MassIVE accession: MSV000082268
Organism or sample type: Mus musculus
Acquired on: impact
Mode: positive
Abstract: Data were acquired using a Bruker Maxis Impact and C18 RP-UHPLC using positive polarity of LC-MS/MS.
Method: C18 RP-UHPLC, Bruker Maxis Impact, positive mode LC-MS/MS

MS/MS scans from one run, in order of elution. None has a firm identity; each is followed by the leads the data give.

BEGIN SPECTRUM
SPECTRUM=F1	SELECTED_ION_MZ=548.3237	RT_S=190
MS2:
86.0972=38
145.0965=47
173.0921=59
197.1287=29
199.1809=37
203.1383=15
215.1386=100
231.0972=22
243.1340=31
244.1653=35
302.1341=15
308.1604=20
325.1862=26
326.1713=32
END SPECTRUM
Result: Fragments with one fitting formula: 173.0921 C7H13N2O3+.

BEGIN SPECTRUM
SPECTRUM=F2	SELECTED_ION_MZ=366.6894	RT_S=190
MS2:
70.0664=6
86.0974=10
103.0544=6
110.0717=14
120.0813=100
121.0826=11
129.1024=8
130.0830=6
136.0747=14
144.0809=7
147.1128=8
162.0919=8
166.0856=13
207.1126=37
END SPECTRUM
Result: Fragments with one fitting formula: 147.1128 C6H15N2O2+, 144.0809 C10H10N+, 110.0717 C5H8N3+, 103.0544 C8H7+.

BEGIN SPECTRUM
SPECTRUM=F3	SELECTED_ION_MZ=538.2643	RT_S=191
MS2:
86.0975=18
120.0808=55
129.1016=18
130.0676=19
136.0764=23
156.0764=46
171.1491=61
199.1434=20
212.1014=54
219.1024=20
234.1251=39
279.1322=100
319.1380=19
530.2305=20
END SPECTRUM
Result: Fragments with one fitting formula: 171.1491 C9H19N2O+, 156.0764 C6H10N3O2+.

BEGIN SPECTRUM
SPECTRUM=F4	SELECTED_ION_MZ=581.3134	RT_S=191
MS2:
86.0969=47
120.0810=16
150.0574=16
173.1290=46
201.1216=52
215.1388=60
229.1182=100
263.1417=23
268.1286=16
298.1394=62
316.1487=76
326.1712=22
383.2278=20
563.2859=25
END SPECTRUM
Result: Fragments with one fitting formula: 173.1290 C8H17N2O2+, 86.0969 C5H12N+. Ranked ion formulas (unconfirmed): C23H45N6O11+ 0.22.

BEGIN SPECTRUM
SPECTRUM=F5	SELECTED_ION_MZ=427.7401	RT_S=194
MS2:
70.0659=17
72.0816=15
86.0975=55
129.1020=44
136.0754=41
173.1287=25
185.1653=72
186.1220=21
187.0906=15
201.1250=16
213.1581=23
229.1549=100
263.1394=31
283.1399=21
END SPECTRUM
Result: Fragments with one fitting formula: 173.1287 C8H17N2O2+, 136.0754 C8H10NO+.

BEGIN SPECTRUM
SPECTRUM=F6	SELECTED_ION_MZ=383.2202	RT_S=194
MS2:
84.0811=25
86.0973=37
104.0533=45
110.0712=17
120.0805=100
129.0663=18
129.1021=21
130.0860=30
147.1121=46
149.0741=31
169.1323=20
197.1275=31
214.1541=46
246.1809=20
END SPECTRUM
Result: Fragments with one fitting formula: 130.0860 C6H12NO2+, 129.0663 C5H9N2O2+, 110.0712 C5H8N3+, 84.0811 C5H10N+.

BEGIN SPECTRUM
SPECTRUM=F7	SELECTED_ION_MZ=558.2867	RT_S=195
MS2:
86.0962=43 "C5H12N+"
120.0806=41
127.0866=64 "C6H11N2O+"
136.0768=37
155.0812=67 "C7H11N2O2+"
160.0784=100
169.1318=37
197.1266=41 "C8H15N5O+•"
201.1238=49 "C9H17N2O3+"
255.1447=70
272.1721=36 "C11H22N5O3+"
413.7324=87
414.2332=42 "C18H32N5O6+"
533.2801=57 "C21H39N7O9+•"
END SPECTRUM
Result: Best ion formula, uncertain: C23H40N7O9+. This spectrum alone may not be enough to confirm it. Estimated probability 0.50.

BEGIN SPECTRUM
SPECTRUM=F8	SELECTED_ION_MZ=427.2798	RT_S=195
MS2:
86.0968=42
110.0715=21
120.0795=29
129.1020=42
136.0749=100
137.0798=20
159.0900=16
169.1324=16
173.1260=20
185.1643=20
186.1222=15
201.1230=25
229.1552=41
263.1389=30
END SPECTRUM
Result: Fragments with one fitting formula: 110.0715 C5H8N3+, 86.0968 C5H12N+.

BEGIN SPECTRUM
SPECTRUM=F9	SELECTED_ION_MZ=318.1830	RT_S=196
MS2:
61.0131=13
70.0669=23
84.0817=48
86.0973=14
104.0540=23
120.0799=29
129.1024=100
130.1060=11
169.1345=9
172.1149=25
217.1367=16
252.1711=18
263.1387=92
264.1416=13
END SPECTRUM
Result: Not annotated.

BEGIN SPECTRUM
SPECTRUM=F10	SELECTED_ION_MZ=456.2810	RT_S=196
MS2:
70.0676=15
86.0965=58 "C5H12N+"
120.0810=57
129.1016=37
136.0761=37 "C8H10NO+"
141.1022=18 "C7H13N2O+"
143.1155=24
159.0933=20
173.1255=21
183.1121=21 "C9H15N2O2+"
200.1391=52 "C9H18N3O2+"
201.1218=34
229.1535=100
418.2298=16
END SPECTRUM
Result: Ion C21H38N5O6+, likely [M+H]+ of C21H37N5O6; structure open. Estimated probability 0.87.

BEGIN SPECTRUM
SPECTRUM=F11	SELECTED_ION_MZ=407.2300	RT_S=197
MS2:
86.0976=29
102.0547=10 "C4H8NO2+"
110.0715=20 "C5H8N3+"
120.0809=100
129.1030=17
136.0758=10 "C8H10NO+"
159.0898=15
166.0851=23 "C7H10N4O+•"
196.1436=10 "C10H18N3O+"
197.1265=13
215.1393=22 "C10H19N2O3+"
231.1138=25
249.1236=19 "C13H17N2O3+"
277.1174=15 "C14H17N2O4+"
END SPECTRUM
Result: Tentatively Gln-Leu-Phe, CC(C)CC(NC(=O)C(N)CCC(N)=O)C(=O)NC(Cc1ccccc1)C(=O)O or a related isomer (C20H30N4O5, [M+H]+). Class: Polypeptides. Estimated probability 0.52.

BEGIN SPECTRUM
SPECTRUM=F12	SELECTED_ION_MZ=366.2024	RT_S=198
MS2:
86.0970=10 "C5H12N+"
87.0564=6
103.0554=9
110.0715=12 "C5H8N3+"
120.0811=100
129.1004=6
130.0665=8
130.0912=6
136.0734=9
144.0819=13
159.0926=20 "C10H11N2+"
162.0907=32 "C10H12NO+"
207.1133=72 "C11H15N2O2+"
208.1158=11
END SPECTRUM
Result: Ion C18H28N3O5+, likely [M+H]+ of C18H27N3O5; structure open. Class: Polypeptides. Estimated probability 0.97.
Chance of each structure for C18H27N3O5 [M+H]+: 23% Ser-Phe-Leu, CC(C)CC(NC(=O)C(Cc1ccccc1)NC(=O)C(N)CO)C(=O)O; 15% Ser-Phe-Ile, CCC(C)C(NC(=O)C(Cc1ccccc1)NC(=O)C(N)CO)C(=O)O; 62% none of these

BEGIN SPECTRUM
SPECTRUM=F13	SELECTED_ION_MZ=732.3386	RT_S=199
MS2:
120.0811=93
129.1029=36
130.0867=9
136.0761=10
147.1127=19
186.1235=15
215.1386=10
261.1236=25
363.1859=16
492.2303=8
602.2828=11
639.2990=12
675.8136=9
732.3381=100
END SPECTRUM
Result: Fragments with one fitting formula: 147.1127 C6H15N2O2+, 136.0761 C8H10NO+, 130.0867 C6H12NO2+.

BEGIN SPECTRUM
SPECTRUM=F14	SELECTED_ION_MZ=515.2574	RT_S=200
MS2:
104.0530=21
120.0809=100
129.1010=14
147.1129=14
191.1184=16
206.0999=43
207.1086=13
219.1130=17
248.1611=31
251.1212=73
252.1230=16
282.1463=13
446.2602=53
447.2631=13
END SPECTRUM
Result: Fragments with one fitting formula: 147.1129 C6H15N2O2+. Ranked ion formulas (unconfirmed): C28H39N2O5S+ 0.34.

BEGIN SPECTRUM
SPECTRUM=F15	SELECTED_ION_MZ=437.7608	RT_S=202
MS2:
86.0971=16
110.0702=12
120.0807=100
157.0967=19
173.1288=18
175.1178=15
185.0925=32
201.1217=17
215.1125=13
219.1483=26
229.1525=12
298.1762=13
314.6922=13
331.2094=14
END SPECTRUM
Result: Fragments with one fitting formula: 173.1288 C8H17N2O2+, 157.0967 C7H13N2O2+.

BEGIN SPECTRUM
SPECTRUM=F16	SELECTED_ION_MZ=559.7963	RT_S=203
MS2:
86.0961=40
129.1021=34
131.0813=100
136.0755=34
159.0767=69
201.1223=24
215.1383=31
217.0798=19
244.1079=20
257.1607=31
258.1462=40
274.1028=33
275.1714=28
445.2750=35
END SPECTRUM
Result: Fragments with one fitting formula: 159.0767 C6H11N2O3+, 136.0755 C8H10NO+, 131.0813 C5H11N2O2+, 86.0961 C5H12N+.

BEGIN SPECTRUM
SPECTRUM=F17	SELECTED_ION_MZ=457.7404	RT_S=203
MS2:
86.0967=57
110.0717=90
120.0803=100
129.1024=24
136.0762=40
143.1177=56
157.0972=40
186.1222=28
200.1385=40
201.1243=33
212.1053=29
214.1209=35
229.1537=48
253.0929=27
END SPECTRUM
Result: Fragments with one fitting formula: 157.0972 C7H13N2O2+, 143.1177 C7H15N2O+, 136.0762 C8H10NO+, 86.0967 C5H12N+.

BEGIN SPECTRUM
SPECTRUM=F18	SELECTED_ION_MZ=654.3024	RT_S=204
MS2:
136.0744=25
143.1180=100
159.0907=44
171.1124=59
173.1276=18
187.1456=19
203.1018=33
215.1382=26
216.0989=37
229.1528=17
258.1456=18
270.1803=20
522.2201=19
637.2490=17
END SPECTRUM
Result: Fragments with one fitting formula: 171.1124 C8H15N2O2+, 143.1180 C7H15N2O+.

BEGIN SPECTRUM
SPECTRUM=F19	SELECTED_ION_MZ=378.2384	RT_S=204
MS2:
70.0671=11
72.0818=8
86.0970=38 "C5H12N+"
120.0803=100
121.0854=11
132.1020=8 "C6H14NO2+"
159.0929=8
169.1345=8
176.1057=25
185.1631=19
217.1332=9 "C13H17N2O+"
221.1294=9 "C12H17N2O2+"
229.1539=19 "C11H21N2O3+"
233.1628=7
END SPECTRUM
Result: Tentatively Ile-Phe-Val, CCC(C)C(N)C(=O)NC(Cc1ccccc1)C(=O)NC(C(=O)O)C(C)C or a related isomer (C20H31N3O4, [M+H]+). Estimated probability 0.51.

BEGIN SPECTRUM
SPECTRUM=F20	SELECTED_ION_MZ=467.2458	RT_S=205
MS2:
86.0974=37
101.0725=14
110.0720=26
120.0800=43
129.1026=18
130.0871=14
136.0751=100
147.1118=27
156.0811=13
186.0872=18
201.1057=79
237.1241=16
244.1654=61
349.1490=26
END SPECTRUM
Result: Fragments with one fitting formula: 156.0811 C11H10N+.

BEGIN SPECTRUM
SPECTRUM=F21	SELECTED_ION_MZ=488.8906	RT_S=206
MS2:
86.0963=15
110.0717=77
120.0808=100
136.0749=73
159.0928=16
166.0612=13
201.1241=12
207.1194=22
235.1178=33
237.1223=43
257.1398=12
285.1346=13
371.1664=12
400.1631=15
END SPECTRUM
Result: Fragments with one fitting formula: 110.0717 C5H8N3+, 86.0963 C5H12N+.

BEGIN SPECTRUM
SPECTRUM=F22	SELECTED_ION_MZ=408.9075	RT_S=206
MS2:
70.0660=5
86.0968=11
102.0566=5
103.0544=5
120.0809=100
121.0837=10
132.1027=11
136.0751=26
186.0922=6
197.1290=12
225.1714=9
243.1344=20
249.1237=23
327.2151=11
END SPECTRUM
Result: Fragments with one fitting formula: 103.0544 C8H7+, 86.0968 C5H12N+.

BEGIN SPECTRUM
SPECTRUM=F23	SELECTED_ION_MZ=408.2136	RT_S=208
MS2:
86.0968=7 "C5H12N+"
102.0552=6 "C4H8NO2+"
120.0805=100
121.0834=7
130.0652=3
132.0815=3
132.1020=11 "C6H14NO2+"
136.0751=12 "C8H10NO+"
159.0910=3
175.1190=4
197.1295=10
243.1335=14 "C11H19N2O4+"
249.1221=14
277.1169=3
END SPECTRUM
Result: Ion C20H30N3O6+, likely [M+H]+ of C20H29N3O6; structure open. A better scan would help confirm this. Estimated probability 0.79.
Chance of each structure for C20H29N3O6 [M+H]+: 19% Glu-Ile-Phe, CCC(C)C(NC(=O)C(N)CCC(=O)O)C(=O)NC(Cc1ccccc1)C(=O)O; 6% Phe-Glu-Ile, CCC(C)C(NC(=O)C(CCC(=O)O)NC(=O)C(N)Cc1ccccc1)C(=O)O; 4% Glu-Leu-Phe, CC(C)CC(NC(=O)C(N)CCC(=O)O)C(=O)NC(Cc1ccccc1)C(=O)O; 3% Phe-Leu-Glu, CC(C)CC(NC(=O)C(N)Cc1ccccc1)C(=O)NC(CCC(=O)O)C(=O)O; 3% Phe-Glu-Leu, CC(C)CC(NC(=O)C(CCC(=O)O)NC(=O)C(N)Cc1ccccc1)C(=O)O; 65% none of these

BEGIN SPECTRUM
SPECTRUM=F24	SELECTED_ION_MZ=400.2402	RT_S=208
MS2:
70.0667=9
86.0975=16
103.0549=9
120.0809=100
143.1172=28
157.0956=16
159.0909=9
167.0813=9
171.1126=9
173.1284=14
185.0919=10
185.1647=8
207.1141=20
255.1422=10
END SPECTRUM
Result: Fragments with one fitting formula: 173.1284 C8H17N2O2+, 171.1126 C8H15N2O2+, 167.0813 C8H11N2O2+.

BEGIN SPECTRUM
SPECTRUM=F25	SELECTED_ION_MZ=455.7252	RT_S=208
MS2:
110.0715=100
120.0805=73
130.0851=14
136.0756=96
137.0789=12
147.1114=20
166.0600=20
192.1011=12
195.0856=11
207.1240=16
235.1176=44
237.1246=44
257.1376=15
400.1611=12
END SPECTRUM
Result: Fragments with one fitting formula: 136.0756 C8H10NO+, 110.0715 C5H8N3+.

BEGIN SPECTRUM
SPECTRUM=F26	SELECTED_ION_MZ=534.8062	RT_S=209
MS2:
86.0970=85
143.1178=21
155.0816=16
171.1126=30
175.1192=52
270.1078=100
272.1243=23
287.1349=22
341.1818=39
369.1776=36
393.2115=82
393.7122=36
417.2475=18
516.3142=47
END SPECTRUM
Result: Fragments with one fitting formula: 171.1126 C8H15N2O2+, 155.0816 C7H11N2O2+, 143.1178 C7H15N2O+.

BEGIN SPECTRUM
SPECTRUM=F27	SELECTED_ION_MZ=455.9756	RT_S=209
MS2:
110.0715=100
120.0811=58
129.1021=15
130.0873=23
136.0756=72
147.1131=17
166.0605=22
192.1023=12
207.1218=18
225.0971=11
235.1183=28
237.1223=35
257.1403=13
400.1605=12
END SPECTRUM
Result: Fragments with one fitting formula: 166.0605 C7H8N3O2+, 147.1131 C6H15N2O2+, 136.0756 C8H10NO+, 110.0715 C5H8N3+.

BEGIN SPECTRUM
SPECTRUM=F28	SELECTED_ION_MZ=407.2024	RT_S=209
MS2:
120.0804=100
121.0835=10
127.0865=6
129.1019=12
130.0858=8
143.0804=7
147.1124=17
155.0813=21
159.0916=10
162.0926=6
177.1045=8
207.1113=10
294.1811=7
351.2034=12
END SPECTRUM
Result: Fragments with one fitting formula: 159.0916 C10H11N2+, 155.0813 C7H11N2O2+, 147.1124 C6H15N2O2+, 130.0858 C6H12NO2+, 127.0865 C6H11N2O+.

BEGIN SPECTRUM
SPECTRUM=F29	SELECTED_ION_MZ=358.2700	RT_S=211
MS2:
86.0968=100 "C5H12N+"
110.0692=17
120.0806=28
121.0832=5
129.1018=7
132.1008=6
136.0749=5 "C8H10NO+"
147.1127=5 "C6H15N2O2+"
156.0815=5 "C11H10N+"
199.1808=54 "C11H23N2O+"
200.1850=6
201.1078=29
245.1849=7 "C12H25N2O3+"
251.1443=5
END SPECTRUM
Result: Tentatively Leu-Leu-Ile, CCC(C)C(NC(=O)C(CC(C)C)NC(=O)C(N)CC(C)C)C(=O)O or a related isomer (C18H35N3O4, [M+H]+). Estimated probability 0.51.
Chance of each structure for C18H35N3O4 [M+H]+: 13% Leu-leu-leu, CC(C)CC(N)C(=O)NC(CC(C)C)C(=O)NC(CC(C)C)C(=O)O; 4% Leu-Leu-Ile, CCC(C)C(NC(=O)C(CC(C)C)NC(=O)C(N)CC(C)C)C(=O)O; 3% Ile-Ile-Ile, CCC(C)C(N)C(=O)NC(C(=O)NC(C(=O)O)C(C)CC)C(C)CC; 80% none of these
